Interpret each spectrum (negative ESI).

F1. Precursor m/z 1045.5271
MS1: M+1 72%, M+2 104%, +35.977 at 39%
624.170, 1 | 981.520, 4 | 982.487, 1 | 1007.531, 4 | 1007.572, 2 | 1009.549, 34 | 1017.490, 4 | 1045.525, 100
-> Precursor loses C2H4 to 1017.490, HCl to 1009.549, CH2O2 + H2O to 981.520. Elutes at 3.0 min. CE 30.

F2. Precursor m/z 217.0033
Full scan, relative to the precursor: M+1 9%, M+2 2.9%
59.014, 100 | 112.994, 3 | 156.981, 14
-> Candidate ion formulas, none certain: C5H5N4O4S- (score 0.61, explains 93%); C4H11O6P2- (score 0.39, explains 93%). Top candidate: [M-H]- of C5H6N4O4S. Small ions: 59.014 C2H3O2-. Elutes at 3.0 min. CE 30.

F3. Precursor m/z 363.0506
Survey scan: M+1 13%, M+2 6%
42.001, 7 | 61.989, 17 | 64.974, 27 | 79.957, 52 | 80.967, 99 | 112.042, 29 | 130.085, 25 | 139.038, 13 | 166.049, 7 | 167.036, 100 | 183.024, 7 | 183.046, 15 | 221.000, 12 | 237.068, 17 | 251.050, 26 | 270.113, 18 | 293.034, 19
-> Candidate ion formulas, none certain: C12H15N2O9S- (score 0.27, explains 80%). Small ions: 112.042 C5H6NO2-. Elutes at 3.0 min. CE 30.

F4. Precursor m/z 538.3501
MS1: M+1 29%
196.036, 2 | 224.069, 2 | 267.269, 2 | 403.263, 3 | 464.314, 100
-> Candidate ion formulas, none certain: C26H53NO8P- (score 0.82, explains 94%); C33H48NO5- (score 0.11, explains 89%). Elutes at 3.0 min. CE 30.

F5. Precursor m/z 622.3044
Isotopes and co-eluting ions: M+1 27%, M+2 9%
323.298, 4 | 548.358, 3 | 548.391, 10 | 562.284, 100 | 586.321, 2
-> Candidate ion formulas, none certain: C32H50NO7P2- (score 0.32, explains 78%). Precursor loses C2H4O2 to 562.284. Elutes at 3.0 min. CE 30.

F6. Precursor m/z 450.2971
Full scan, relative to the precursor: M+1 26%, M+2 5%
78.960, 1 <O3P-> | 140.012, 4 | 156.062, 1 | 196.035, 15 | 253.253, 9 <C17H33O- loss of C5H12NO5P> | 389.248, 5 <C20H38O5P- loss of C2H7NO> | 414.269, 2 | 414.290, 1 | 450.298, 100 <precursor>
-> Composition C22H45NO6P-; not identified further. Confidence 1.00. Elutes at 3.0 min. CE 30.

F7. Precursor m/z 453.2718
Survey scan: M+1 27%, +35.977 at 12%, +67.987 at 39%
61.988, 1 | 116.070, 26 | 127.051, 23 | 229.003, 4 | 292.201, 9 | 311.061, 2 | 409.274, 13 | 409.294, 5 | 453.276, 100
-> Candidate ion formulas, none certain: C22H37N4O6- (score 0.10, explains 84%). Small ions: 116.070 C5H10NO2-. Elutes at 3.0 min. CE 30.

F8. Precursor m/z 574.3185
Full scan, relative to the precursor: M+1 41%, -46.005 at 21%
275.202, 100 <C18H27O2-> | 341.216, 8 | 436.282, 5 <C21H43NO6P- loss of C7H6O3> | 494.357, 18 | 494.391, 3 | 500.278, 50 <C25H43NO7P- loss of C3H6O2> | 522.391, 15 | 547.359, 3
-> Tentative composition C28H49NO9P-. Confidence 0.88. Elutes at 3.1 min. CE 30.

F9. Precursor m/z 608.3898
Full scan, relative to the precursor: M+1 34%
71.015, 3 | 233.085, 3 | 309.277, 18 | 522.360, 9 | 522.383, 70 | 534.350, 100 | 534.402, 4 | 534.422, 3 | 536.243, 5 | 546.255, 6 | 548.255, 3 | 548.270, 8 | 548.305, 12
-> Candidate ion formulas, none certain: C30H59NO9P- (score 0.53, explains 76%). If C30H59NO9P-: main product ions: 534.350 C27H53NO7P-, 522.383 C30H52NO6-, 309.277 C20H37O2-. Elutes at 3.1 min. CE 30.

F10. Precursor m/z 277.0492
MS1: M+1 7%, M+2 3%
71.014, 3 | 79.958, 12 | 80.966, 9 <HO3S- loss of C9H12N2O3> | 91.013, 3 | 107.991, 3 | 112.042, 2 | 117.029, 2 | 120.997, 68 <C3H5O3S- loss of C6H8N2O3> | 134.011, 2 | 135.006, 19 <C2H3N2O5- loss of C7H10OS> | 136.992, 5 <C3H5O4S- loss of C6H8N2O2> | 161.021, 12 <C4H5N2O5- loss of C5H8OS> | 164.002, 3 | 190.021, 5 | 192.033, 6 <C6H10NO4S- loss of C3H3NO2> | 202.018, 10 <C7H8NO4S- loss of C2H5NO2> | 219.041, 3 | 220.027, 3 | 232.028, 27 <C8H10NO5S- loss of CH3NO> | 250.040, 100 <C8H12NO6S- loss of HCN> | 259.041, 2 | 277.047, 2 <precursor>
-> Tentative composition C9H13N2O6S-. Confidence 0.51. Elutes at 3.1 min. CE 30.

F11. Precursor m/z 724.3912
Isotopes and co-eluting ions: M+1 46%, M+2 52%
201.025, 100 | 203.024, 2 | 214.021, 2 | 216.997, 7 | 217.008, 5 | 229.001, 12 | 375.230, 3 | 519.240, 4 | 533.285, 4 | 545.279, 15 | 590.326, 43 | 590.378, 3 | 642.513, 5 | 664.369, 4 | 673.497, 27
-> Candidate ion formulas, none certain: C37H58NO13- (score 0.13, explains 81%). Elutes at 3.1 min. CE 30.

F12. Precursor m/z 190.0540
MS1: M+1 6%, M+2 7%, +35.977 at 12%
42.000, 3 | 46.997, 100 <CH3S- loss of C6H9NO3> | 59.015, 32 <C2H3O2- loss of C5H9NOS>
-> Tentative composition C7H12NO3S-. Confidence 0.80. Elutes at 3.1 min. CE 30.
Ranked candidates for C7H13NO3S [M-H]-: N-acetyl-dl-methionine, CSCCC(NC(C)=O)C(=O)O, p=0.15; N-Acetyl-dl-penicillamine, CC(=O)NC(C(=O)O)C(C)(C)S, p=0.05; not listed, p=0.80

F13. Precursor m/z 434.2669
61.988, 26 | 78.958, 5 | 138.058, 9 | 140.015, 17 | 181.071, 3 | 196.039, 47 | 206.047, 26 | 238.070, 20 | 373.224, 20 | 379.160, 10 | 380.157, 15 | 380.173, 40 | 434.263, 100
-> Tentative composition C21H41NO6P-. This ion alone may not settle the call. Elutes at 3.1 min. CE 30.

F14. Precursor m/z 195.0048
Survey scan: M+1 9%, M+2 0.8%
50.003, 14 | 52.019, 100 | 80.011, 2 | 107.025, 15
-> C7H3N2O5-; most likely C7H4N2O5 as [M-H]-. No structure assigned. Elutes at 3.1 min. CE 30.

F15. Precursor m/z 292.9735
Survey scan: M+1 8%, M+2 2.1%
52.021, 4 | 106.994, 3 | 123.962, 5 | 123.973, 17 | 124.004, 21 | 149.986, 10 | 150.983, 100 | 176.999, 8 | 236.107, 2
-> Reads as inorganic or metal-containing ion. Confidence 0.80. Elutes at 3.1 min. CE 30.

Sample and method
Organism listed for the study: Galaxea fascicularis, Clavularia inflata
MS platform: ABI Sciex 6600 TripleTOF
Preparation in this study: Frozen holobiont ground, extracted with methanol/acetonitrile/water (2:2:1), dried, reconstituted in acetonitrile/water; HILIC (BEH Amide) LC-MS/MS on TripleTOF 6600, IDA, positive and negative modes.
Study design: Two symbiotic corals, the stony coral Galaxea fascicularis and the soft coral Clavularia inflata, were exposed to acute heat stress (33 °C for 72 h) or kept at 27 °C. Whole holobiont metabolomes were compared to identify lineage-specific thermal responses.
Method: HILIC, negative mode
Treatment: control (27 °C)
Material: whole coral holobiont
Time: 72 h
Dataset: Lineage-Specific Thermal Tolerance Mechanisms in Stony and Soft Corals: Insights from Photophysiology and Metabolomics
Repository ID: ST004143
